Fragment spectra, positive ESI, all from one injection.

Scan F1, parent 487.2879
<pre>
(105.071,18) [C8H9+]
(110.073,9)
(116.071,16) [C5H10NO2+]
(132.080,37) [C9H10N+]
(155.080,9) [C7H11N2O2+]
(181.134,8) [C10H17N2O+]
(183.149,10) [C10H19N2O+]
(188.143,100) [C13H18N+]
(189.145,15)
(213.090,12) [C14H13O2+]
(215.138,70) [C10H19N2O3+]
(217.166,14) [C9H21N4O2+]
(229.132,46)
(230.111,20) [C9H16N3O4+]
(233.143,9)
(245.164,66) [C15H21N2O+]
(246.167,16)
(257.127,13)
(259.123,31) [C18H15N2+]
(261.128,7)
(273.158,56)
(356.175,33) [C23H22N3O+]
(357.181,11)
(374.202,32)
(375.209,13) [C24H27N2O2+]
(384.171,8)
(441.195,12)
(487.288,8) [precursor]
</pre>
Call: Ion C26H39N4O5+, likely [M+H]+ of C26H38N4O5; structure open. This scan alone may not settle the call. (p = 0.72). RT = 4.2 min

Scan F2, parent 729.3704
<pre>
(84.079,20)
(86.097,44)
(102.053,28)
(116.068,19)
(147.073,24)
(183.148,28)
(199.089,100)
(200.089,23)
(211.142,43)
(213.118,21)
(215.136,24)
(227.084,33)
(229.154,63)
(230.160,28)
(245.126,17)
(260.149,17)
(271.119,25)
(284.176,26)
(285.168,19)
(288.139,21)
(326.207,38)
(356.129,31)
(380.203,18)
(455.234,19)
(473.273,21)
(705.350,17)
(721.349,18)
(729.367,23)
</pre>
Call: Fragments with one fitting formula: 102.053 C4H8NO2+, 86.097 C5H12N+, 84.079 C5H10N+. Possible markers: 86.097 (leucine or isoleucine immonium), 84.079 (lysine or pipecolate immonium). No confident formula. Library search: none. RT = 4.3 min

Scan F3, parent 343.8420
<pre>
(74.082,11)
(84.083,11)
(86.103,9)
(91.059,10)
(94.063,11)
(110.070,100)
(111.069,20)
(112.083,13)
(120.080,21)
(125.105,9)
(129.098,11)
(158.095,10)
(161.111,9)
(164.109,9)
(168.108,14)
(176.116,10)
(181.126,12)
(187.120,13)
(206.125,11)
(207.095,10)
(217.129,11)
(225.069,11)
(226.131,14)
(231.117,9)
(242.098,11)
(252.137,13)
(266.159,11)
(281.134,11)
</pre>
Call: Fragments with one fitting formula: 84.083 C5H10N+. No confident formula. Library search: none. RT = 4.3 min

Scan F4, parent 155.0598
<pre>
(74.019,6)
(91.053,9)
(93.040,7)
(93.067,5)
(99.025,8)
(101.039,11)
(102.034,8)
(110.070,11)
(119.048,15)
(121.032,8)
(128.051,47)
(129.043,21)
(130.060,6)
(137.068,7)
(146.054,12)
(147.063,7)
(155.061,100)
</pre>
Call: Ion C10H7N2+, likely [M+H]+ of C10H6N2; structure open. RT = 4.2 min

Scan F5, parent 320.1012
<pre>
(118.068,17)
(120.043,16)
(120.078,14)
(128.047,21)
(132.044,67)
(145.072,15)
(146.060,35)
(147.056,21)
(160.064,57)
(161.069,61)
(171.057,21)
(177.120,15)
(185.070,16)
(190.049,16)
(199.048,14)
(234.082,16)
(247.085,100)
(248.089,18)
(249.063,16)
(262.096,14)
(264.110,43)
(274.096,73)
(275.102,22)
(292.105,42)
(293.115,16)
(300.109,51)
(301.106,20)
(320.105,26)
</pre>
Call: Likely calcium adduct ion: CaC12H21N2O4Na+. (p = 0.50). RT = 4.3 min

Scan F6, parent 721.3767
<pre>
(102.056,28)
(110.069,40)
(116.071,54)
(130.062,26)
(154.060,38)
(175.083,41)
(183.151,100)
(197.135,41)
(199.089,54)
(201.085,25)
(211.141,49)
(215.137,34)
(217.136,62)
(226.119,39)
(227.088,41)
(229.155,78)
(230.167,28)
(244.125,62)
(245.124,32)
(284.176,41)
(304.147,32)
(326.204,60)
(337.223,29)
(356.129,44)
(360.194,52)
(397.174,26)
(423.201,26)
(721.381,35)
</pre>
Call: Fragments with one fitting formula: 116.071 C5H10NO2+, 102.056 C4H8NO2+. No confident formula. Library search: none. RT = 4.3 min

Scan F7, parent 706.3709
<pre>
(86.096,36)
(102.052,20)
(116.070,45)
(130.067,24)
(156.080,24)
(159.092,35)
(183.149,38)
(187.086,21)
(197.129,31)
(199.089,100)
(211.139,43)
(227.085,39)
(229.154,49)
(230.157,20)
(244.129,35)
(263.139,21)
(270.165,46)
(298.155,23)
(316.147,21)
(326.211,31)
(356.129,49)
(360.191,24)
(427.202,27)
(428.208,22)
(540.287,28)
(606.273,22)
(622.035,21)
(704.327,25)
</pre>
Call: Fragments with one fitting formula: 116.070 C5H10NO2+, 86.096 C5H12N+. Possible markers: 86.096 (leucine or isoleucine immonium). No confident formula. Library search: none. RT = 4.3 min

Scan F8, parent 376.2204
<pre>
(87.100,7)
(91.056,8)
(106.064,22) [C7H8N+]
(107.067,8)
(116.068,9)
(117.070,6) [C9H9+]
(118.065,24) [C8H8N+]
(120.082,13) [C8H10N+]
(131.055,9)
(134.077,7)
(145.096,9) [C6H13N2O2+]
(155.078,9)
(174.127,100) [C12H16N+]
(175.129,9)
(189.074,7)
(203.149,9)
(211.143,7) [C11H19N2O2+]
(217.135,28) [C13H17N2O+]
(231.148,21) [C14H19N2O+]
(234.147,8)
(237.178,6)
(247.154,7)
(259.146,7) [C15H19N2O2+]
(263.137,52) [C14H19N2O3+]
(264.131,9)
(267.188,7) [C18H23N2+]
(290.132,11)
(309.103,7)
</pre>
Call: Best ion formula, uncertain: C20H30N3O4+. This scan alone may not settle the call. (p = 0.85). RT = 4.2 min

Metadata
Source given for the study: environmental samples
Mass spectrometer: maXis
Study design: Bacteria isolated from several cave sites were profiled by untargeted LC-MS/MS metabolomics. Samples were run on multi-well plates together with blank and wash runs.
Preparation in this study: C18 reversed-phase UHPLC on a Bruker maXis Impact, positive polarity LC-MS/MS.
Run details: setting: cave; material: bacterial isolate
Dataset: Cave Bacteria Metabolic Profiling
